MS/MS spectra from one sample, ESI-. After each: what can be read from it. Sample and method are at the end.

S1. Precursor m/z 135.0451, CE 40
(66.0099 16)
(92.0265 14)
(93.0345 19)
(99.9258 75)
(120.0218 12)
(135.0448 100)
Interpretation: Ion C8H7O2-, likely [M-H]- of C8H8O2; structure open. The spectrum may be mixed. Observed at 0.3 min.

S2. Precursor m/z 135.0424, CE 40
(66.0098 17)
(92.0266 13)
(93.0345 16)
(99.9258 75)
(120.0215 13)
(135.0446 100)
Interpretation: Composition C4H3N6-; not identified further. This scan alone may not settle the call. The spectrum may be mixed. Observed at 0.3 min.

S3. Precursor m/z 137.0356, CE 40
(65.0918 4)
(66.0095 6)
(78.9591 6)
(79.9574 14)
(93.0458 100) C5H5N2- loss of CO2
(99.9259 41)
(137.0357 27) precursor
Interpretation: Composition C6H5N2O2-; not identified further. This scan alone may not settle the call. Estimated probability 0.98. The spectrum may be mixed. Observed at 0.4 min.

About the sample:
Acquired on: Thermo Orbitrap Exploris 120
Preparation in this study: Colon (25 mg) homogenised in cold 80% methanol, dried, reconstituted; HILIC ( Premier ZHILIC) on Orbitrap Exploris 120, negative ESI, m/z 70-1050, pooled QC runs.
Run type: pooled QC
Run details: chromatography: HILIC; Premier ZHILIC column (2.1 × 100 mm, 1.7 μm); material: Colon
Data set: In Vivo Metabolic Flux Analysis of Glycolysis and the Pentose Phosphate Pathway Using U-¹³C-Glucose Stable Isotope Tracing
